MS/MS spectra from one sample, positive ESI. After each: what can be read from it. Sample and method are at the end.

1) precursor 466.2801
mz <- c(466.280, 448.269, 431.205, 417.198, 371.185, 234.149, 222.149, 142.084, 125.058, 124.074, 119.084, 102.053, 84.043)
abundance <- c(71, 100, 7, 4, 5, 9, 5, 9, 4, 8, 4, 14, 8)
assignment <- c("C25H40NO7+ precursor", "C25H38NO6+", NA, NA, "C22H27O5+", "C14H20NO2+", "C13H20NO2+", NA, NA, NA, NA, NA, NA)
Interpretation: Likely formula C25H39NO7 ([M+H]+, ion C25H40NO7+). A better scan would help confirm this. Estimated probability 0.72. Retention time: 7.8 min.

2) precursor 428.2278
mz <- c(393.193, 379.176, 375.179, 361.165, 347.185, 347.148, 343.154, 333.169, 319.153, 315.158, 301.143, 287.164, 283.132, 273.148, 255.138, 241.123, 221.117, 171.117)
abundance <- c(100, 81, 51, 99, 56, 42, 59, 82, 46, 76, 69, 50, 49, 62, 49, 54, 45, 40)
assignment <- c(NA, "C20H27O7+", "C21H27O6+", "C20H25O6+", "C20H27O5+", "C19H23O6+", "C20H23O5+", "C19H25O5+", "C18H23O5+", "C19H23O4+", "C18H21O4+", "C18H23O3+", "C18H19O3+", NA, NA, NA, "C13H17O3+", "C13H15+")
Interpretation: Likely formula C21H30O8 ([M+NH4]+, ion C21H34NO8+). Estimated probability 0.94. Retention time: 7.8 min.

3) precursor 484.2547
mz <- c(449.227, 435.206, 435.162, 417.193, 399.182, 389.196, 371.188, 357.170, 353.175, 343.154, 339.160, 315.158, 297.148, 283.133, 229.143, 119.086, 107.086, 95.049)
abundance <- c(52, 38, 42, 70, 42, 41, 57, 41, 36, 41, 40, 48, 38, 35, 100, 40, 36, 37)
assignment <- c(NA, NA, NA, NA, "C23H27O6+", "C22H29O6+", NA, "C21H25O5+", "C22H25O4+", NA, "C21H23O4+", NA, NA, NA, "C12H21O4+", "C9H11+", "C8H11+", "C6H7O+")
Interpretation: Tentative composition C24H38NO9+. Estimated probability 0.78. Retention time: 7.9 min.

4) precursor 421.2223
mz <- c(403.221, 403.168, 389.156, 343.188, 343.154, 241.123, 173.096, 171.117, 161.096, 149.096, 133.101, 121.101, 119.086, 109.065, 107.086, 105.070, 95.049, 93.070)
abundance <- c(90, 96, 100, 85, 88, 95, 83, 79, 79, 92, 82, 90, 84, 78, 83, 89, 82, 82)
assignment <- c(NA, NA, NA, NA, "C20H23O5+", "C16H17O2+", "C12H13O+", "C13H15+", "C11H13O+", "C10H13O+", "C10H13+", "C9H13+", "C9H11+", "C7H9O+", "C8H11+", "C8H9+", "C6H7O+", "C7H9+")
Interpretation: The ion is C23H33O7+. This ion alone may not settle the call. Estimated probability 0.91. Retention time: 7.9 min.

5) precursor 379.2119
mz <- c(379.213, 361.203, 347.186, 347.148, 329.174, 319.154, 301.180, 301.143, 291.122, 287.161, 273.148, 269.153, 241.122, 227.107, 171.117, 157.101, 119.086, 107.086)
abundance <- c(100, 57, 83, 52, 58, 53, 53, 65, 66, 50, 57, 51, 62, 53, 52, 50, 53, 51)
assignment <- c("C21H31O6+ precursor", NA, "C20H27O5+", NA, "C20H25O4+", "C18H23O5+", "C19H25O3+", "C18H21O4+", "C16H19O5+", NA, "C17H21O3+", "C18H21O2+", NA, NA, "C13H15+", "C12H13+", "C9H11+", "C8H11+")
Interpretation: Likely formula C21H30O6 ([M+H]+, ion C21H31O6+). Estimated probability 0.83. Retention time: 8.0 min.

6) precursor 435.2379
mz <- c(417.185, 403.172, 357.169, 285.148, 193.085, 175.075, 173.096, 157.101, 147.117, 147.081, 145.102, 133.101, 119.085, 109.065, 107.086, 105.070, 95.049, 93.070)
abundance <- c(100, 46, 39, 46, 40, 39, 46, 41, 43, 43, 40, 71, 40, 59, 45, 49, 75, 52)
assignment <- c(NA, NA, "C21H25O5+", "C18H21O3+", "C11H13O3+", "C11H11O2+", "C12H13O+", "C12H13+", "C11H15+", "C10H11O+", "C11H13+", "C10H13+", "C9H11+", "C7H9O+", "C8H11+", "C8H9+", "C6H7O+", "C7H9+")
Interpretation: Tentative composition C24H35O7+. Estimated probability 0.57. Retention time: 8.0 min.

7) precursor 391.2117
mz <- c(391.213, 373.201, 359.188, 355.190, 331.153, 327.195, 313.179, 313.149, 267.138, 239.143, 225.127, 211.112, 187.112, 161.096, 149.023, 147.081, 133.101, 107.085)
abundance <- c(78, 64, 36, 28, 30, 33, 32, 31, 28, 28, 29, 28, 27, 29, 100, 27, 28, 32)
assignment <- c("C22H31O6+ precursor", "C22H29O5+", NA, "C22H27O4+", "C19H23O5+", "C21H27O3+", "C20H25O3+", NA, NA, "C17H19O+", "C16H17O+", "C15H15O+", "C13H15O+", "C11H13O+", "C8H5O3+", "C10H11O+", "C10H13+", "C8H11+")
Interpretation: [M+H]+ of C22H30O6; best candidate, uncertain: Neoquassin, COC1=CC(C)C2CC3OC(O)CC4C(C)=C(OC)C(=O)C(C2(C)C1=O)C34C. Estimated probability 0.58. Retention time: 8.3 min.
Chance of each structure for C22H30O6 [M+H]+: 0.58 Neoquassin, COC1=CC(C)C2CC3OC(O)CC4C(C)=C(OC)C(=O)C(C2(C)C1=O)C34C; 0.04 COC1=CC(C)C2CC(O)C3(C)C(CC=O)C(C)=C(OC)C(=O)C3C2(C)C1=O; 0.38 other

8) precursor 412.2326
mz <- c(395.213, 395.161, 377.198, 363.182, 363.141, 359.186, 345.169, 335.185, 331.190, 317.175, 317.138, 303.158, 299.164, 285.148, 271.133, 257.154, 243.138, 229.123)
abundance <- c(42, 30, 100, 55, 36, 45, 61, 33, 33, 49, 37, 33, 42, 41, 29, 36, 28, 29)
assignment <- c(NA, NA, NA, "C20H27O6+", NA, "C21H27O5+", "C20H25O5+", "C19H27O5+", "C20H27O4+", "C19H25O4+", "C18H21O5+", "C18H23O4+", "C19H23O3+", "C18H21O3+", NA, NA, NA, NA)
Interpretation: The ion is C21H34NO7+. Estimated probability 1.00. Retention time: 8.3 min.

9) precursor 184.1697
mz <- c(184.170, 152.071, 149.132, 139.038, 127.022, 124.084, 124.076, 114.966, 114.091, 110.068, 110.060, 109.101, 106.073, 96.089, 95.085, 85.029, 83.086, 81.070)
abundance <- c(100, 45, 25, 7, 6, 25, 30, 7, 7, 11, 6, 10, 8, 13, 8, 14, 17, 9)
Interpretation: Tentative composition C11H22NO+. Retention time: 8.3 min.

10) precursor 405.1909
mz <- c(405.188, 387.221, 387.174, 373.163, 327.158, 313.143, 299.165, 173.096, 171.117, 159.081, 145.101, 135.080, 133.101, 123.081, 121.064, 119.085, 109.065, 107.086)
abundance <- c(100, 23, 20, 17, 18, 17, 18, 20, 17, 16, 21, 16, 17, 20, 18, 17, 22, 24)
assignment <- c("C22H29O7+ precursor", NA, NA, "C21H25O6+", "C20H23O4+", "C19H21O4+", "C19H23O3+", "C12H13O+", "C13H15+", "C11H11O+", "C11H13+", "C9H11O+", "C10H13+", "C8H11O+", "C8H9O+", "C9H11+", "C7H9O+", "C8H11+")
Interpretation: Likely formula C22H28O7 ([M+H]+, ion C22H29O7+). Estimated probability 0.83. Retention time: 8.3 min.

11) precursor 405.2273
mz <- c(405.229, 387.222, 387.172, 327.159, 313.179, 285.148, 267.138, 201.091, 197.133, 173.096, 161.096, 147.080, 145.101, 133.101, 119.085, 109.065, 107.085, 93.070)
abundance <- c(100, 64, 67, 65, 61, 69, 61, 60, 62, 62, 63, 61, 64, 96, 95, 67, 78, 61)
assignment <- c("C23H33O6+ precursor", NA, NA, "C20H23O4+", "C20H25O3+", "C18H21O3+", NA, "C13H13O2+", "C15H17+", "C12H13O+", "C11H13O+", "C10H11O+", "C11H13+", "C10H13+", "C9H11+", "C7H9O+", "C8H11+", "C7H9+")
Interpretation: Likely formula C23H32O6 ([M+H]+, ion C23H33O6+). Estimated probability 0.83. Retention time: 8.4 min.
Chance of each structure for C23H32O6 [M+H]+: 0.08 C=C(C)C1C=CC(C)C(=O)C23CC(C)C(OC(C)=O)C2(C=C(C)C(O)C1OC)O3; 0.06 Atranone P, COC1=C(C(C)C)C2CC=C(C)C3OC(=O)CC3C(=O)C(C)CCC2(C)OC1=O; 0.05 COC1=CC(C)C2CC3OC(=O)CC4(O)C(C)C5CCOC5C(C2(C)C1=O)C34C; 0.81 other

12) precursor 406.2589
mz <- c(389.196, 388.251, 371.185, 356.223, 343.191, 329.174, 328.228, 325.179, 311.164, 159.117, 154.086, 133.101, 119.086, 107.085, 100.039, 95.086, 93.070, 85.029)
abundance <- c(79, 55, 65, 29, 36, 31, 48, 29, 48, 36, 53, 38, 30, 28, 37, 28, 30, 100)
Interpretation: Fragments with one fitting formula: 159.117 C12H15+, 154.086 C8H12NO2+, 133.101 C10H13+, 119.086 C9H11+, 107.085 C8H11+, 100.039 C4H6NO2+, 95.086 C7H11+, 93.070 C7H9+, 85.029 C4H5O2+. Formula: undetermined. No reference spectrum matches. Retention time: 8.5 min.

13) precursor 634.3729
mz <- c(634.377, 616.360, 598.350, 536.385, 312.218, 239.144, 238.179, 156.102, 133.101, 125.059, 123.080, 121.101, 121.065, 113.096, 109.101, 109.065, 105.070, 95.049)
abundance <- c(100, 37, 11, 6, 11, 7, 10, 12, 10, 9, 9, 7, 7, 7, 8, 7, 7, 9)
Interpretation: Precursor loses 2 H2O to 598.350. Formula candidates: C31H57NO10P+ (92% of fragment height); C36H53NNaO7+ (87% of fragment height). If right, neutral C31H56NO10P, [M+H]+. If C31H57NO10P+: assigned ions: 616.360 C31H55NO9P+, 598.350 C31H53NO8P+, 312.218 C17H30NO4+, 238.179 C14H24NO2+, 156.102 C8H14NO2+, 133.101 C10H13+, 125.059 C7H9O2+, 123.080 C8H11O+, 121.101 C9H13+, 121.065 C8H9O+, 113.096 C7H13O+, 109.101 C8H13+, 109.065 C7H9O+, 105.070 C8H9+, 95.049 C6H7O+. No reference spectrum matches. Retention time: 8.5 min.

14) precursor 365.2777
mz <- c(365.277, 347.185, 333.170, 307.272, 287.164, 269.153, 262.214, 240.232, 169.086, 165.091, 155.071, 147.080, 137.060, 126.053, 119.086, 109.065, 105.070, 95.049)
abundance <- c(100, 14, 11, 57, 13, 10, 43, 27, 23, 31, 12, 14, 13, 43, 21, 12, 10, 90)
assignment <- c("C19H38N2NaO3+ precursor", NA, NA, "C17H36N2NaO+", NA, NA, "C15H29NNaO+", "C15H30NO+", "C9H13O3+", "C10H13O2+", "C8H11O3+", "C10H11O+", "C8H9O2+", "C4H9NNaO2+", "C9H11+", "C7H9O+", "C8H9+", "C6H7O+")
Interpretation: Tentatively Lauramidopropyl betaine, CCCCCCCCCCCC(=O)NCCC[N+](C)(C)CC(=O)[O-] or a related isomer (C19H38N2O3, [M+Na]+). A better scan would help confirm this. Estimated probability 0.56. Retention time: 8.5 min.
Chance of each structure for C19H38N2O3 [M+Na]+: 0.56 Lauramidopropyl betaine, CCCCCCCCCCCC(=O)NCCC[N+](C)(C)CC(=O)[O-]; 0.44 other

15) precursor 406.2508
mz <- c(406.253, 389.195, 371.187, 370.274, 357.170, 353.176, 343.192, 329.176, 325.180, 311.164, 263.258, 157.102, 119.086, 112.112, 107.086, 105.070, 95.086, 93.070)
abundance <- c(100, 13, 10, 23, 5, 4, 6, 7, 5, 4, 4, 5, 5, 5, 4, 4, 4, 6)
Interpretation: Precursor loses HCl to 370.274. Fragments with one fitting formula: 119.086 C9H11+, 112.112 C7H14N+, 107.086 C8H11+, 105.070 C8H9+, 95.086 C7H11+, 93.070 C7H9+. Formula: undetermined. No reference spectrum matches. Retention time: 8.6 min.

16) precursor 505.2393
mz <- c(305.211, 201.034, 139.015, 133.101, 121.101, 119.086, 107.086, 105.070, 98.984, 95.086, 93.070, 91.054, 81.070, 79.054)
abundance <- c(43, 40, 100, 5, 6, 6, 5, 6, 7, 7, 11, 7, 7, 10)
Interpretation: Fragments with one fitting formula: 121.101 C9H13+, 119.086 C9H11+, 107.086 C8H11+, 105.070 C8H9+, 95.086 C7H11+, 93.070 C7H9+, 91.054 C7H7+, 81.070 C6H9+, 79.054 C6H7+. Formula: undetermined. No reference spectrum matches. Retention time: 8.6 min.

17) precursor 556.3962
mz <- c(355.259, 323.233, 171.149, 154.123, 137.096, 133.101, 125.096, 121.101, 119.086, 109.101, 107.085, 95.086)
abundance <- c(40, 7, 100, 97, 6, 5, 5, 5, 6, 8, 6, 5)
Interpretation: Fragments with one fitting formula: 171.149 C9H19N2O+, 154.123 C9H16NO+, 137.096 C9H13O+, 125.096 C8H13O+, 121.101 C9H13+, 119.086 C9H11+, 109.101 C8H13+, 107.085 C8H11+, 95.086 C7H11+. Formula candidates: C29H54N3O7+ (100% of fragment height). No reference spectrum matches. Retention time: 8.8 min.

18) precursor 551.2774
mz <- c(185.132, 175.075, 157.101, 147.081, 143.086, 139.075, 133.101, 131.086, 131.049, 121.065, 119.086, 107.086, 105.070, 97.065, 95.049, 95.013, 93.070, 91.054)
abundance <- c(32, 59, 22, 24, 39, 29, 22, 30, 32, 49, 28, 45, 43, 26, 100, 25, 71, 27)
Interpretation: Fragments with one fitting formula: 157.101 C12H13+, 143.086 C11H11+, 133.101 C10H13+, 131.086 C10H11+, 121.065 C8H9O+, 119.086 C9H11+, 107.086 C8H11+, 105.070 C8H9+, 97.065 C6H9O+, 95.049 C6H7O+, 95.013 C5H3O2+, 93.070 C7H9+, 91.054 C7H7+. Commonly read as 91.054 (benzyl or tropylium), though other structures fit. Formula candidates: C36H39O5+ (100% of fragment height). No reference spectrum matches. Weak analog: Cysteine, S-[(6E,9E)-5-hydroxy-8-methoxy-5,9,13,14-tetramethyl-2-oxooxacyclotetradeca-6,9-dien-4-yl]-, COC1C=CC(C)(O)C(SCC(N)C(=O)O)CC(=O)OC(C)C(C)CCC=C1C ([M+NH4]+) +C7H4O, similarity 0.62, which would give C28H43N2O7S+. Retention time: 8.8 min.

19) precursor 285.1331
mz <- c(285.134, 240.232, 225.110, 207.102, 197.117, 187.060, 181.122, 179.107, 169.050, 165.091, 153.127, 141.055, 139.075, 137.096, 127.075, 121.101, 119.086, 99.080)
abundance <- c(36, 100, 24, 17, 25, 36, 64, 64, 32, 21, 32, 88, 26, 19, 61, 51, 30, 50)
assignment <- c("C14H21O6+ precursor", NA, NA, "C12H15O3+", "C11H17O3+", "C8H11O5+", "C11H17O2+", "C11H15O2+", "C8H9O4+", "C10H13O2+", "C10H17O+", "C7H9O3+", "C8H11O2+", "C9H13O+", "C7H11O2+", "C9H13+", "C9H11+", "C6H11O+")
Interpretation: Likely formula C14H20O6 ([M+H]+, ion C14H21O6+). Estimated probability 0.91. Retention time: 8.9 min.

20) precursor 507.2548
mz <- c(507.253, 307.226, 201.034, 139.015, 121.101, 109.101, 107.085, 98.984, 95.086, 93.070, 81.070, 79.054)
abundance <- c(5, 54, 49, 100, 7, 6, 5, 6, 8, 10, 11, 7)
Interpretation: Fragments with one fitting formula: 121.101 C9H13+, 109.101 C8H13+, 107.085 C8H11+, 95.086 C7H11+, 93.070 C7H9+, 81.070 C6H9+, 79.054 C6H7+. Formula: undetermined. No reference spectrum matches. Retention time: 9.0 min.

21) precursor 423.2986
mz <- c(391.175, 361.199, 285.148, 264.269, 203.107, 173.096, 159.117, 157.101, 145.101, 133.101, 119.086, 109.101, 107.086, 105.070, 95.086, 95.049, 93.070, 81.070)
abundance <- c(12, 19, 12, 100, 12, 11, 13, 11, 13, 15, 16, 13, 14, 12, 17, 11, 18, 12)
assignment <- c(NA, NA, NA, "C18H34N+", "C13H15O2+", "C12H13O+", "C12H15+", "C12H13+", "C11H13+", "C10H13+", "C9H11+", "C8H13+", "C8H11+", "C8H9+", "C7H11+", "C6H7O+", "C7H9+", "C6H9+")
Interpretation: Likely formula C20H43N2O5P ([M+H]+, ion C20H44N2O5P+). A better scan would help confirm this. Estimated probability 0.80. Retention time: 9.0 min.
Chance of each structure for C20H43N2O5P [M+H]+: 0.28 Sphingosyl PE (d18:1), CCCCCCCCCCCCCC=CC(O)C(N)COP(=O)(O)OCCN; 0.72 other

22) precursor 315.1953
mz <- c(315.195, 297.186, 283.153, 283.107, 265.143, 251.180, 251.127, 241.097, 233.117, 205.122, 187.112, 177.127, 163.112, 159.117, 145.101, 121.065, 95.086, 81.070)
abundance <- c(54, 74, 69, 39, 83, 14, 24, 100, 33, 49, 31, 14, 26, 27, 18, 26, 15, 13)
assignment <- c("C20H27O3+ precursor", "C20H25O2+", NA, NA, NA, "C19H23+", NA, NA, "C14H17O3+", "C13H17O2+", "C13H15O+", "C12H17O+", "C11H15O+", "C12H15+", "C11H13+", "C8H9O+", "C7H11+", "C6H9+")
Interpretation: The ion is C20H27O3+. Estimated probability 0.96. Retention time: 9.1 min.

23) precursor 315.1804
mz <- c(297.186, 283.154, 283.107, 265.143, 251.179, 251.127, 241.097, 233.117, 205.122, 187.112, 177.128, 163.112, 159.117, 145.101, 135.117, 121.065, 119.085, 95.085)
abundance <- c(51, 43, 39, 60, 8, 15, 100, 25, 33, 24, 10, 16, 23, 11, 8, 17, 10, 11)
assignment <- c(NA, "C15H23O5+", NA, "C15H21O4+", NA, "C14H19O4+", NA, "C14H17O3+", "C13H17O2+", "C13H15O+", "C12H17O+", "C11H15O+", "C12H15+", "C11H13+", "C10H15+", "C8H9O+", "C9H11+", "C7H11+")
Interpretation: Tentative composition C16H27O6+. Estimated probability 0.81. Retention time: 9.1 min.

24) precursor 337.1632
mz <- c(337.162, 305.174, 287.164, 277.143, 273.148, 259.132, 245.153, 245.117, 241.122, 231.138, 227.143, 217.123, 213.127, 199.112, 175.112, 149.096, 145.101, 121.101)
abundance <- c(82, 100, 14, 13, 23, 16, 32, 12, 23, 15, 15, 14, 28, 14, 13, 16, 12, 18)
assignment <- c("C16H26NaO6+ precursor", NA, NA, "C16H21O4+", NA, "C16H19O3+", "C16H21O2+", "C15H17O3+", "C16H17O2+", "C15H19O2+", NA, "C14H17O2+", "C15H17O+", "C14H15O+", "C12H15O+", "C10H13O+", "C11H13+", "C9H13+")
Interpretation: Tentative composition C16H26NaO6+. This ion alone may not settle the call. Estimated probability 0.74. Retention time: 9.1 min.

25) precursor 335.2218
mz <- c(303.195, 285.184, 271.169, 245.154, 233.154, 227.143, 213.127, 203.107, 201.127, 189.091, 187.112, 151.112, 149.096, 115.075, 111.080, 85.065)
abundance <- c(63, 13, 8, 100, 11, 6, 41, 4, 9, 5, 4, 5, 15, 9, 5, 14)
assignment <- c("C19H27O3+", "C19H25O2+", "C18H23O2+", "C16H21O2+", "C15H21O2+", NA, NA, "C13H15O2+", "C14H17O+", "C12H13O2+", "C13H15O+", "C10H15O+", "C10H13O+", "C6H11O2+", "C7H11O+", "C5H9O+")
Interpretation: Likely formula C20H30O4 ([M+H]+, ion C20H31O4+). Estimated probability 0.84. Retention time: 9.2 min.

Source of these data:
Source given for the study: environmental samples
Acquired on: Q Exactive
Extract: solid phase extraction (PPL), methanol
Material: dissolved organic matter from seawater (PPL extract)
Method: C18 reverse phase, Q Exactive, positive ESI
Study: Lab ETNP 2017 and 2018
MassIVE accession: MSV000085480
